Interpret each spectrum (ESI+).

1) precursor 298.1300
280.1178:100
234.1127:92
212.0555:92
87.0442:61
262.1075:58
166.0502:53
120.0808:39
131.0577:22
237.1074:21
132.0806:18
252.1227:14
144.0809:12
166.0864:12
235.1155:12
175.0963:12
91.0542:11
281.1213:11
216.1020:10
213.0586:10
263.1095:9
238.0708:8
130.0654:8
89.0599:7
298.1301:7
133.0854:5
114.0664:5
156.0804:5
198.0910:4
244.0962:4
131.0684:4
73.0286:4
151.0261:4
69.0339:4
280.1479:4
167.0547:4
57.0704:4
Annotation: Ion formula probably C14H20NO6+. A better scan would help confirm this. Estimated probability 0.71. Elutes at 0.6 min.
Fragment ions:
- 69.0339: C4H5O+
- 73.0286: C3H5O2+
- 87.0442: C4H7O2+
- 89.0599: C4H9O2+
- 91.0542: C7H7+
- 120.0808: C8H10N+
- 130.0654: C9H8N+
- 132.0806: C9H10N+
- 144.0809: C10H10N+
- 156.0804: C11H10N+
- 166.0502: C8H8NO3+
- 166.0864: C9H12NO2+
- 175.0963: C8H15O4+
- 198.0910: C13H12NO+
- 212.0555: C9H10NO5+ (loss of C5H10O)
- 216.1020: C13H14NO2+ (loss of CH6O4)
- 234.1127: C13H16NO3+ (loss of CH2O2 + H2O)
- 238.0708: C11H12NO5+ (loss of C3H8O)
- 244.0962: C14H14NO3+ (loss of 3 H2O)
- 252.1227: C13H18NO4+ (loss of CH2O2)
- 262.1075: C14H16NO4+ (loss of 2 H2O)
- 280.1178: C14H18NO5+ (loss of H2O)
- 298.1301: C14H20NO6+ precursor

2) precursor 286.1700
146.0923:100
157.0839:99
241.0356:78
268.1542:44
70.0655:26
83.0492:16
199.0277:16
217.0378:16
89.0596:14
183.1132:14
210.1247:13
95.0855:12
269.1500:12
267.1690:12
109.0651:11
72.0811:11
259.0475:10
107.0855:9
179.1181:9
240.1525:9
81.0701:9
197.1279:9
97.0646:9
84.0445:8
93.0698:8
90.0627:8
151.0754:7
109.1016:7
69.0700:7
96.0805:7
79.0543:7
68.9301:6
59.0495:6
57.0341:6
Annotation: Low-mass fragments fit 109.1016 C8H13+, 107.0855 C8H11+, 95.0855 C7H11+, 93.0698 C7H9+, 84.0445 C4H6NO+, 81.0701 C6H9+, 79.0543 C6H7+, 72.0811 C4H10N+, 70.0655 C4H8N+, 69.0700 C5H9+, 59.0495 C3H7O+, 57.0341 C3H5O+. Often a marker: 70.0655 (proline immonium); isomers are possible. Elutes at 0.7 min.

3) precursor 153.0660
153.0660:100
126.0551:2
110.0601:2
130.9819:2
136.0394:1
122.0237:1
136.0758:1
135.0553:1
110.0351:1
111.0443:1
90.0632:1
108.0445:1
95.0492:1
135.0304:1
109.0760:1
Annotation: Likely N1-Methyl-2-pyridone-5-carboxamide, Cn1cc(C(N)=O)ccc1=O (C7H8N2O2, [M+H]+). Class: Pyridines and derivatives. Estimated probability 0.71. Elutes at 0.4 min.
Chance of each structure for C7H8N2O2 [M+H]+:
- 0.71 N1-Methyl-2-pyridone-5-carboxamide, Cn1cc(C(N)=O)ccc1=O
- 0.29 none of these
Fragment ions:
- 95.0492: C6H7O+ (loss of CH2N2O)
- 108.0445: C6H6NO+ (loss of CH3NO)
- 109.0760: C6H9N2+ (loss of CO2)
- 110.0601: C6H8NO+ (loss of HNCO)
- 111.0443: C6H7O2+ (loss of CH2N2)
- 122.0237: C6H4NO2+ (loss of CH5N)
- 126.0551: C6H8NO2+ (loss of HCN)
- 135.0304: C7H5NO2+•
- 135.0553: C7H7N2O+ (loss of H2O)
- 136.0394: C7H6NO2+ (loss of NH3)
- 153.0660: C7H9N2O2+ precursor

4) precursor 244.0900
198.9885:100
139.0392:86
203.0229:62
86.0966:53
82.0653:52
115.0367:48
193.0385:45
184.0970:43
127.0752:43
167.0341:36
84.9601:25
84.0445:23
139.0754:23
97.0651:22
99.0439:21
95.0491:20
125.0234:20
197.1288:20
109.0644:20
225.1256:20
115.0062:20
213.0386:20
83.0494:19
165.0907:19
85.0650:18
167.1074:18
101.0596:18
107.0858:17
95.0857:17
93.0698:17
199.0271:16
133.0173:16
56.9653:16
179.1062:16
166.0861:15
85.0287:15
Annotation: Low-mass fragments fit 85.0287 C4H5O2+, 84.0445 C4H6NO+. Often a marker: 84.0445 (glutamate or glutamine fragment); isomers are possible. Elutes at 0.7 min.

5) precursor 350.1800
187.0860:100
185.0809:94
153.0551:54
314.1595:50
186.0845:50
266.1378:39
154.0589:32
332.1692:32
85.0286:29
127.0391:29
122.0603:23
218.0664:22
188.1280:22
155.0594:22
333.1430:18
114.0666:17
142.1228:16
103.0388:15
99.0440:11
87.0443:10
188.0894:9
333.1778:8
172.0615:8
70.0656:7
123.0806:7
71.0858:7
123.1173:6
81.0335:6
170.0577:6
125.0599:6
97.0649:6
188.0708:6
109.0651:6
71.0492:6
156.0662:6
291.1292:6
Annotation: Mass differences fit H2O to 332.1692, 2 H2O to 314.1595, C6H10O5 to 188.1280. Low-mass fragments fit 156.0662 C7H10NO3+, 153.0551 C8H9O3+, 123.1173 C9H15+, 103.0388 C4H7O3+, 87.0443 C4H7O2+, 85.0286 C4H5O2+, 71.0858 C5H11+, 70.0656 C4H8N+. Elutes at 1.6 min.

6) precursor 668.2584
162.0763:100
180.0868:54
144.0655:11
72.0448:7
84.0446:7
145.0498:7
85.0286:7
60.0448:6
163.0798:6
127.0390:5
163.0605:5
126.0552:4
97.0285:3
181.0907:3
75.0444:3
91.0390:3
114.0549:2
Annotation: Low-mass fragments fit 144.0655 C6H10NO3+, 85.0286 C4H5O2+, 84.0446 C4H6NO+, 72.0448 C3H6NO+, 60.0448 C2H6NO+. Tentative formulas, best first: C24H46NO20+ (score 0.46, explains 92%). Elutes at 0.3 min.

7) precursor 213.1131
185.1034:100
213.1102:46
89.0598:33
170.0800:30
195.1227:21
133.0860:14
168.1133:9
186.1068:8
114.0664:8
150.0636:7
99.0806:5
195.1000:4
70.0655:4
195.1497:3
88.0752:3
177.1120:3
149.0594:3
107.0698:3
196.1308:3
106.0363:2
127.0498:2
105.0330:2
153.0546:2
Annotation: Ion formula probably C11H17O4+. A better scan would help confirm this. Much of the strong signal is not assigned to this ion. Elutes at 0.7 min.

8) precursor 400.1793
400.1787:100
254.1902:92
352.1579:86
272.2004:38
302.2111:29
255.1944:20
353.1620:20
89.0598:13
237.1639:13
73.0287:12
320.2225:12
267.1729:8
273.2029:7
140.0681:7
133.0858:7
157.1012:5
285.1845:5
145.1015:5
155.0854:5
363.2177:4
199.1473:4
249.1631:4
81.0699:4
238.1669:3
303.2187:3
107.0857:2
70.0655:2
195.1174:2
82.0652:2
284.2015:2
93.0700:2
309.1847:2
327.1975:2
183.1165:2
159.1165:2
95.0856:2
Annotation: Ion formula probably C15H30NO11+. A better scan would help confirm this. Elutes at 1.5 min.

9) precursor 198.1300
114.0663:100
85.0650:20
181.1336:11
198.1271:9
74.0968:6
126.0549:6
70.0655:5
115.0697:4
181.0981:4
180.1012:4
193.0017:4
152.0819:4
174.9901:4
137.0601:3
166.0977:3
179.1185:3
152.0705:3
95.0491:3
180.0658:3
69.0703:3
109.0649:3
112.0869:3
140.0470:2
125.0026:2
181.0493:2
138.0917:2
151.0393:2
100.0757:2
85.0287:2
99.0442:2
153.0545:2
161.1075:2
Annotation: Low-mass fragments fit 74.0968 C4H12N+, 70.0655 C4H8N+. Elutes at 0.4 min.

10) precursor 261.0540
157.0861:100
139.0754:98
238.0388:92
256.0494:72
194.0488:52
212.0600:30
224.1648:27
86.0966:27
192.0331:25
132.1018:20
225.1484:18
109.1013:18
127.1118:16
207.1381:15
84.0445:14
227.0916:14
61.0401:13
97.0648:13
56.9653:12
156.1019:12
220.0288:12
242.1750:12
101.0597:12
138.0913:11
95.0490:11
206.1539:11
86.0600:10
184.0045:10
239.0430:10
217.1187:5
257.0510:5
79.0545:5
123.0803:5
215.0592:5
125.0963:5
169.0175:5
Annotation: Low-mass fragments fit 109.1013 C8H13+, 86.0966 C5H12N+, 86.0600 C4H8NO+, 84.0445 C4H6NO+, 79.0545 C6H7+. Often a marker: 86.0966 (leucine or isoleucine immonium); isomers are possible. Elutes at 1.3 min.

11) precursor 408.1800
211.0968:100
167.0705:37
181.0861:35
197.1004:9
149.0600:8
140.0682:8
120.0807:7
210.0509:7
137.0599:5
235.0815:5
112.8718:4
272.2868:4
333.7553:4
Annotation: Low-mass fragments fit 120.0807 C8H10N+. Tentative formulas, best first: C16H30N3O7S+ (score 0.15, explains 81%). Elutes at 0.6 min.

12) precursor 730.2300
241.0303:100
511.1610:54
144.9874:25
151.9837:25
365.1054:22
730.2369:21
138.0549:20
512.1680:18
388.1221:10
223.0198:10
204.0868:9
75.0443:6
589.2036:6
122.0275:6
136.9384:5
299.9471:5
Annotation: Low-mass fragments fit 75.0443 C3H7O2+. Tentative formulas, best first: C30H40N3O18+ (score 0.18, explains 93%). Elutes at 0.3 min.

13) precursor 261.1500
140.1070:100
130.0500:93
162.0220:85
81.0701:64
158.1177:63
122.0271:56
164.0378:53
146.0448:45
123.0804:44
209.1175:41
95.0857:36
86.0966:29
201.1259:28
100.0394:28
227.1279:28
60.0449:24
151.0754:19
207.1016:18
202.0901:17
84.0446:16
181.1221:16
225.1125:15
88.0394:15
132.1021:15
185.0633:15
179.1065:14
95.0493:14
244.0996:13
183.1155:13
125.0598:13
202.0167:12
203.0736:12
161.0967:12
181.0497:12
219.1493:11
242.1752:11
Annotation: Low-mass fragments fit 95.0857 C7H11+, 81.0701 C6H9+, 60.0449 C2H6NO+. Elutes at 1.7 min.

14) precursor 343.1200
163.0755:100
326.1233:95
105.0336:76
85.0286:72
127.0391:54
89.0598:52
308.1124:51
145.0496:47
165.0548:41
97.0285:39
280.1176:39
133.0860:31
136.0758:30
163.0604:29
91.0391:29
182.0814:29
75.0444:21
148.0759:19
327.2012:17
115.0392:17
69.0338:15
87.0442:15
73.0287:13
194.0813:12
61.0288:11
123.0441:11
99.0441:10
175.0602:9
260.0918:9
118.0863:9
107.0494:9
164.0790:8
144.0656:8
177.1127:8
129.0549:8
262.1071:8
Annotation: Low-mass fragments fit 118.0863 C5H12NO2+, 115.0392 C5H7O3+, 91.0391 C3H7O3+, 89.0598 C4H9O2+, 87.0442 C4H7O2+, 85.0286 C4H5O2+, 75.0444 C3H7O2+, 73.0287 C3H5O2+, 61.0288 C2H5O2+. Often a marker: 89.0598 (polyethylene glycol unit); isomers are possible. Elutes at 0.4 min.

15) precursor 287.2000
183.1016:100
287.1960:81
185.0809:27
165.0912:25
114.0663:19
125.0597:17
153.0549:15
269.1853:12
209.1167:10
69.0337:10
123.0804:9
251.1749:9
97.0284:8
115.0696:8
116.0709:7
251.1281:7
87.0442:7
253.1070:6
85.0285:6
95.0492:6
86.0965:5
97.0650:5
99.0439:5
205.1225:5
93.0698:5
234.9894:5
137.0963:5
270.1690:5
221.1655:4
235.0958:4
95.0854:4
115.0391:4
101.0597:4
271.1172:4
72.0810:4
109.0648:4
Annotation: Low-mass fragments fit 87.0442 C4H7O2+, 86.0965 C5H12N+, 85.0285 C4H5O2+. Elutes at 1.7 min.

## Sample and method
Organism or sample type: Homo sapiens
Instrument: Q Exactive
Material: feces
Method: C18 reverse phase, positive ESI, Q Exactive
Extract: ethanol-water (9:1)
Time: day 4
